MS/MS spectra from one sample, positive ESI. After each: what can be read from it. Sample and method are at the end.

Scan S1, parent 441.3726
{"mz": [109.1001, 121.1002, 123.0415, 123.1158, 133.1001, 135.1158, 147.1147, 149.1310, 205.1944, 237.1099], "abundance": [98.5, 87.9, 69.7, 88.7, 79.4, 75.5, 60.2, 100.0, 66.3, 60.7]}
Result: Ranked ion formulas (unconfirmed): C30H49O2+, score 0.89. Assuming C30H49O2+: fragment formulas: 205.1944 C15H25+, 149.1310 C11H17+, 147.1147 C11H15+, 135.1158 C10H15+, 133.1001 C10H13+, 123.1158 C9H15+, 121.1002 C9H13+, 109.1001 C8H13+. Retention time: 7.1 min.

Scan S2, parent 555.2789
{"mz": [123.0409, 137.0564, 181.0828, 195.0992, 209.0793, 223.0929, 237.1096, 267.1194, 295.1522, 311.1470], "abundance": [100.0, 35.6, 37.2, 30.4, 26.9, 30.7, 35.4, 42.7, 33.0, 31.1], "annotation": ["C5H8NaO2+", "C6H10NaO2+", "C8H14NaO3+", "C11H15O3+", "C11H13O4+", "C10H16NaO4+", "C13H17O4+", "", "C16H23O5+", "C16H23O6+"]}
Result: Best ion formula, uncertain: C26H44NaO11+. This scan alone may not settle the call. Retention time: 8.2 min.

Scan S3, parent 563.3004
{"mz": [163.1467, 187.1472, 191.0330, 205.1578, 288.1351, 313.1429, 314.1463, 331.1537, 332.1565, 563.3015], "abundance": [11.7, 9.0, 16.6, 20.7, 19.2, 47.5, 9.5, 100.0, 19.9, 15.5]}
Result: Small ions: 163.1467 C12H19+. Retention time: 6.1 min.

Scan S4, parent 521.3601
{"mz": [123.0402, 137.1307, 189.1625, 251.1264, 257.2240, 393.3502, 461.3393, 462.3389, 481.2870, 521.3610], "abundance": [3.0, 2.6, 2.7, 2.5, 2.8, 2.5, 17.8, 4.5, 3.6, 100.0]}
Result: Small ions: 137.1307 C10H17+. Retention time: 6.8 min.

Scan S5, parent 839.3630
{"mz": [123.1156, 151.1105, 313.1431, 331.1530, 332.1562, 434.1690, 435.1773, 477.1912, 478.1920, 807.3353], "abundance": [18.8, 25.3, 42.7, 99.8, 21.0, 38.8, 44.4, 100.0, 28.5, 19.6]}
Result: Neutral losses: CH4O to 807.3353. Small ions: 123.1156 C9H15+. Retention time: 6.2 min.

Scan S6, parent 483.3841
{"mz": [109.1000, 133.1008, 147.1161, 163.1474, 175.1470, 189.1635, 201.1630, 405.3539, 406.3558, 423.3634], "abundance": [56.8, 47.0, 42.7, 46.7, 60.1, 48.3, 42.8, 100.0, 39.6, 72.1], "annotation": ["C8H13+", "C10H13+", "C11H15+", "C12H19+", "C13H19+", "", "C15H21+", "", "", ""]}
Result: Ion C32H51O3+, likely [M+H]+ of C32H50O3; structure open. Class: Prenol lipids. Retention time: 8.2 min.

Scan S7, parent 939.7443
{"mz": [463.3558, 464.3585, 481.3663, 482.3698, 483.3723], "abundance": [21.7, 7.7, 100.0, 30.6, 4.4], "annotation": ["C32H47O2+", "", "C32H49O3+", "", ""]}
Result: Best ion formula, uncertain: C60H100NaO6+. Retention time: 7.1 min.

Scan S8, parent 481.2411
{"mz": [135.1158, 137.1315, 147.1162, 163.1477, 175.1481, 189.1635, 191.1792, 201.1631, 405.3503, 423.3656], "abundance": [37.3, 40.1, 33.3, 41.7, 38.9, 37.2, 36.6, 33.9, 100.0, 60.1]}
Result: Small ions: 163.1477 C12H19+, 147.1162 C11H15+, 137.1315 C10H17+, 135.1158 C10H15+. Retention time: 8.2 min.

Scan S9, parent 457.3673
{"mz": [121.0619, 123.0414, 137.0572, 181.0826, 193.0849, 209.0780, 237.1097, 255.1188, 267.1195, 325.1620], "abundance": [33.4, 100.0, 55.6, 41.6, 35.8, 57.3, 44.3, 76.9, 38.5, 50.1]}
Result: Best ion formula, uncertain: C30H49O3+. Some main peaks are unassigned, so the spectrum may be mixed. Retention time: 7.4 min.

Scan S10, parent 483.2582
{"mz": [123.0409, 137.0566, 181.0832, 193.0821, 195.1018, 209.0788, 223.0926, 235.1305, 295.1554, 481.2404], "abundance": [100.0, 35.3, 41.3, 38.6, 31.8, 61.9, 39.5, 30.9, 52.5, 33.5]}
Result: No confident match or formula. Retention time: 8.0 min.

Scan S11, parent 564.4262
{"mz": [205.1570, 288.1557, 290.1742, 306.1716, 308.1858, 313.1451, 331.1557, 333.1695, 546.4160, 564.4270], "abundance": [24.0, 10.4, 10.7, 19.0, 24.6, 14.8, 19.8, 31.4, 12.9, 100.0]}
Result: Ranked ion formulas (unconfirmed): C30H62NO6S+, score 0.18. Retention time: 6.1 min.

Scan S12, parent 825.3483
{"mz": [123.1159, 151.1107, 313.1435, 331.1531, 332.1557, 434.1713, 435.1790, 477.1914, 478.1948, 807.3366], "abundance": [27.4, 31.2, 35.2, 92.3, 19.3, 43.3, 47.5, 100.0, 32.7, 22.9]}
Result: Neutral losses: H2O to 807.3366. Small ions: 151.1107 C10H15O+, 123.1159 C9H15+. Retention time: 6.1 min.

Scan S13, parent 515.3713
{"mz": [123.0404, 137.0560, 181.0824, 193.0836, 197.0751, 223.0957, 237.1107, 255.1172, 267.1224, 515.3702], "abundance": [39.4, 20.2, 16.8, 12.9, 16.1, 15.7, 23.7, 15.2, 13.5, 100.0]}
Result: Unassigned. Retention time: 6.6 min.

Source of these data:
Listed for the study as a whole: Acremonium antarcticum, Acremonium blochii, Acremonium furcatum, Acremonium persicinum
MS platform: impact HD
Preparation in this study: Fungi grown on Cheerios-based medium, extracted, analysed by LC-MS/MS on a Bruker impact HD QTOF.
Method: LC-MS/MS, Bruker impact HD
Medium: Cheerios-based medium
Dataset: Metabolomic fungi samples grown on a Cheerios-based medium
Keywords: Metabolomic, fungi, Microbes, Cheerios
MassIVE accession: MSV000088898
